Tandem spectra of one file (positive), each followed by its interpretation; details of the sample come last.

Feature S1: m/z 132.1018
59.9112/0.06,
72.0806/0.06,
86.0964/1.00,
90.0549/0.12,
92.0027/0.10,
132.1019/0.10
Likely formula C6H13NO2 ([M+H]+, ion C6H14NO2+). Class: Carboxylic acids and derivatives. Confidence 0.77. Elutes at 29.1 min. Collision energy 53.
Peak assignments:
- 72.0806 C4H10N+ (loss of C2H4O2)
- 86.0964 C5H12N+ (loss of CH2O2)
- 90.0549 C3H8NO2+ (loss of C3H6)
- 132.1019 precursor
Ranked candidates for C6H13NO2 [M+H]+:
- Isoleucine, CCC(C)C(N)C(=O)O: 0.11
- Leucine, CC(C)CC(N)C(=O)O: 0.03
- not listed: 0.86

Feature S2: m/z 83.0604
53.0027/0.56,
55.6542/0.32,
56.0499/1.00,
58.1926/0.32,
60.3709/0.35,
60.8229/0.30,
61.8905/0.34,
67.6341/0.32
Likely formula C4H6N2 ([M+H]+, ion C4H7N2+). Some main peaks are unassigned, so the spectrum may be mixed. Elutes at 29.1 min. Collision energy 53.

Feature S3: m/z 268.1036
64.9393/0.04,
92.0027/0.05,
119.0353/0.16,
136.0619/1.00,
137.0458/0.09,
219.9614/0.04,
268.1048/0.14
Likely Adenosine, Nc1ncnc2c1ncn2C1OC(CO)C(O)C1O (C10H13N5O4, [M+H]+). Class: Purine nucleosides. Confidence 0.84. Elutes at 29.2 min. Collision energy 53.
Peak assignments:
- 119.0353 C5H3N4+
- 136.0619 C5H6N5+ protonated adenine
- 137.0458 C5H5N4O+
- 268.1048 precursor
Ranked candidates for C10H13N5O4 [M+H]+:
- Adenosine, Nc1ncnc2c1ncn2C1OC(CO)C(O)C1O: 0.84
- not listed: 0.16

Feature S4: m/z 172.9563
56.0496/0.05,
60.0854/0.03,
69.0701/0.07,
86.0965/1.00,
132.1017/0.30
Not annotated. Elutes at 29.1 min. Collision energy 53.

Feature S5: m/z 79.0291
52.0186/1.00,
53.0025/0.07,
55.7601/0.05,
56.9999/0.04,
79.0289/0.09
The ion is C4H3N2+. Confidence 0.94. Elutes at 29.2 min. Collision energy 53.
Peak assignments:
- 52.0186 C3H2N+ (loss of HCN)
- 79.0289 precursor
Ranked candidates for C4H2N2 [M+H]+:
- fumaronitrile, N#CC=CC#N: 0.12
- not listed: 0.88

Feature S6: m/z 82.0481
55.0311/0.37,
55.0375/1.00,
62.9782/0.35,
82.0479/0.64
The ion is C4H5N2+. What was isolated is the M+1 isotope of that ion. Elutes at 29.3 min. Collision energy 53.

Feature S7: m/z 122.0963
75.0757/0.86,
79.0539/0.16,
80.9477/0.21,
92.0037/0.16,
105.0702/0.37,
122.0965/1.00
The ion is C8H12N+. The spectrum may be mixed. Elutes at 29.1 min. Collision energy 53.

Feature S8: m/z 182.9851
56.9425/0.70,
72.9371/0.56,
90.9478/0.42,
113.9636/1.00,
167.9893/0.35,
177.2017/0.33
Reads as inorganic or metal-containing ion. Confidence 0.65. Elutes at 29.1 min. Collision energy 53.

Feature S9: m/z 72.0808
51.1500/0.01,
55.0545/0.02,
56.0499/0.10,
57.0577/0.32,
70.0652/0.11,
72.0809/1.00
The ion is C4H10N+. May be an in-source fragment. Confidence 1.00. Elutes at 29.2 min. Collision energy 53.
Peak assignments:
- 55.0545 C4H7+ (loss of NH3)
- 56.0499 C3H6N+ (loss of CH4)
- 72.0809 precursor

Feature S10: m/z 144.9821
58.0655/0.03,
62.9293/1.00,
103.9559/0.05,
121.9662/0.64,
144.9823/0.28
Reads as inorganic or metal-containing ion. Confidence 0.80. Elutes at 29.1 min. Collision energy 53.

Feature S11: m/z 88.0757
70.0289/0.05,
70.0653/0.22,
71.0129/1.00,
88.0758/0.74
Likely formula C4H9NO ([M+H]+, ion C4H10NO+). The spectrum may be mixed. Elutes at 29.2 min. Collision energy 53.

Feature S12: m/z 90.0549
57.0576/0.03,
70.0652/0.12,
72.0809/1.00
The ion is C3H8NO2+. Some main peaks are unassigned, so the spectrum may be mixed. The spectrum may be mixed. Elutes at 29.2 min. Collision energy 53.

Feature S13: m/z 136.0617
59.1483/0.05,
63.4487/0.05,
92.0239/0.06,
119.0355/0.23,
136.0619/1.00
The ion is C5H6N5+. Confidence 1.00. Elutes at 29.2 min. Collision energy 53.
Peak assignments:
- 92.0239 C4H2N3+ (loss of CH4N2)
- 119.0355 C5H3N4+ (loss of NH3)
- 136.0619 precursor

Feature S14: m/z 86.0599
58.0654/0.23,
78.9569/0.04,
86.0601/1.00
The ion is C4H8NO+. A better scan would help confirm this. Confidence 0.97. Elutes at 29.2 min. Collision energy 53.
Peak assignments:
- 58.0654 C3H8N+ (loss of CO)
- 86.0601 precursor

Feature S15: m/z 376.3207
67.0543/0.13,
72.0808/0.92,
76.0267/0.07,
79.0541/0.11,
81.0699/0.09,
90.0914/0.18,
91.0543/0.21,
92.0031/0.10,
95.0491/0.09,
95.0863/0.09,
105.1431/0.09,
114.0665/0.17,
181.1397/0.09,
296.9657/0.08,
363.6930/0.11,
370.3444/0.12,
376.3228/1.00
Likely formula C24H41NO2 ([M+H]+, ion C24H42NO2+). Class: Fatty Acyls. Confidence 0.90. Elutes at 29.2 min. Collision energy 53.
Peak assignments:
- 67.0543 C5H7+
- 72.0808 C4H10N+
- 79.0541 C6H7+
- 81.0699 C6H9+
- 90.0914 C4H12NO+
- 91.0543 C7H7+
- 95.0491 C6H7O+
- 95.0863 C7H11+
- 376.3228 precursor
Ranked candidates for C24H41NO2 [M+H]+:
- CCCCCC=CCC=CCC=CCC=CCCCC(=O)OCCN(C)C: 0.46
- CCCCCCC#CC1CCCC1CC=CCCCC(=O)OCCN(C)C: 0.09
- N-(4-hydroxybutyl)icosa-5,8,11,14-tetraenamide, CCCCCC=CCC=CCC=CCC=CCCCC(=O)NCCCCO: 0.08
- not listed: 0.37

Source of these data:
Sample origin: Mus musculus
Acquired on: Thermo Q Exactive Orbitrap
Study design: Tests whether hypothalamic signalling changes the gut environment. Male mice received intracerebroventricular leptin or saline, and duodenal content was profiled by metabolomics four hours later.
Treatment: vehicle (saline)
Time: 4 h after injection
Material: duodenum intestinal content
This injection: sample source: Intestinal content; chromatography: HILIC; Merck SeQuant ZIC-HILIC (150 x 2.1 mm, 5 µm)
Project: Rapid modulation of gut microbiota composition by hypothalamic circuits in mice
